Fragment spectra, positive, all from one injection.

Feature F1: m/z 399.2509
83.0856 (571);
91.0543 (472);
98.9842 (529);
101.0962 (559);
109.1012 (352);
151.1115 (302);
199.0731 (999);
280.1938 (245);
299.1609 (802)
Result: [M+H]+ of C18H39O7P, probably Tri(butoxyethyl)phosphate, CCCCOCCOP(=O)(OCCOCCCC)OCCOCCCC. Confidence 0.90. Retention 6.2 min.
Peak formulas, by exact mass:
83.0856: C6H11+
91.0543: C7H7+
98.9842: H4O4P+
101.0962: C6H13O+ from *CCOCCCC
109.1012: C8H13+
151.1115: C10H15O+
199.0731: C6H16O5P+
299.1609: C12H28O6P+ from *OP(=O)(OCCOCCCC)OCCOCCCC
Structure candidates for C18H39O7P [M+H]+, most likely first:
Tri(butoxyethyl)phosphate, CCCCOCCOP(=O)(OCCOCCCC)OCCOCCCC 0.90
other 0.10

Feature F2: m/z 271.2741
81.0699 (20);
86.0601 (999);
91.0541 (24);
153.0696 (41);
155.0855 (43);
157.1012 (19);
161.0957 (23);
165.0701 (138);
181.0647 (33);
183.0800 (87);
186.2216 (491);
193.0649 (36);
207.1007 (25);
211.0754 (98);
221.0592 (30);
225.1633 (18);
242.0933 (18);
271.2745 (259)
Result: Ion C16H35N2O+, likely [M+H]+ of C16H34N2O; structure open. Confidence 0.81. Retention 4.1 min.
Peak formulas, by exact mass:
86.0601: C4H8NO+
186.2216: C12H28N+ (loss of C4H7NO)
271.2745: C16H35N2O+ (precursor)

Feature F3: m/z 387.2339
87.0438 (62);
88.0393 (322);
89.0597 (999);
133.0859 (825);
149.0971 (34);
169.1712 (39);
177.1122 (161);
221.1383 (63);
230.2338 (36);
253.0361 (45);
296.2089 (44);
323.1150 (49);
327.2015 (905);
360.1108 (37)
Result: Ion C15H35N2O9+, likely [M+NH4]+ of C15H31NO9; structure open. Confidence 0.81. Retention 2.4 min.
Peak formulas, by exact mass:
87.0438: C4H7O2+
88.0393: C3H6NO2+
89.0597: C4H9O2+
133.0859: C6H13O3+
177.1122: C8H17O4+
221.1383: C10H21O5+
327.2015: C14H31O8+ (loss of CH4N2O)
Structure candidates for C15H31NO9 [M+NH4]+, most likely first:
NC(=O)OCCOCCOCCOCCOCCOCCOCCO (in silico) 0.20
other 0.80

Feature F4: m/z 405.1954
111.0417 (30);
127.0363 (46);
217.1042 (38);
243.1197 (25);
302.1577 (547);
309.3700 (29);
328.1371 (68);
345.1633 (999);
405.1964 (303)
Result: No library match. Ranked ion formulas (unconfirmed): C20H29N4O3S+ 0.40. Retention 1.1 min.

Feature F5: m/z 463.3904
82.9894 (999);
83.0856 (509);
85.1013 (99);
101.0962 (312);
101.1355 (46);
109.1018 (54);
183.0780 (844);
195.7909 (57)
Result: Ion formula probably C26H56O4P+. Confidence 0.54. Retention 8.5 min.
Peak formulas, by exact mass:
82.9894: H4O3P+
83.0856: C6H11+
85.1013: C6H13+
101.0962: C6H13O+
109.1018: C8H13+
183.0780: C6H16O4P+
Structure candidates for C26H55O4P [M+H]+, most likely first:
2-butoxyethyl bis(8-methylnonyl) phosphite, CCCCOCCOP(OCCCCCCCC(C)C)OCCCCCCCC(C)C 0.13
2-butoxyethyl didecyl phosphite, CCCCCCCCCCOP(OCCCCCCCCCC)OCCOCCCC 0.03
CC(C)CCCCCCCOP(OCCCCCCO)OCCCCCCCC(C)C (in silico) 0.03
other 0.81

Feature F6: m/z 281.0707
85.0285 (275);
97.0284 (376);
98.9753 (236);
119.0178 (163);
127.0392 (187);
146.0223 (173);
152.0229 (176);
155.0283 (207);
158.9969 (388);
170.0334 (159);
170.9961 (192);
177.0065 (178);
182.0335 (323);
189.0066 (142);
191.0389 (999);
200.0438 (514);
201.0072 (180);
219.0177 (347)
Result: Reads as calcium adduct ion (CaC12H17O5+). Confidence 0.55. Retention 0.4 min.

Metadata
Study organism: Homo sapiens
Mass spectrometer: Q Exactive
Run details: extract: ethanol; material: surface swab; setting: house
Study: Homechem LCMS data
Tags: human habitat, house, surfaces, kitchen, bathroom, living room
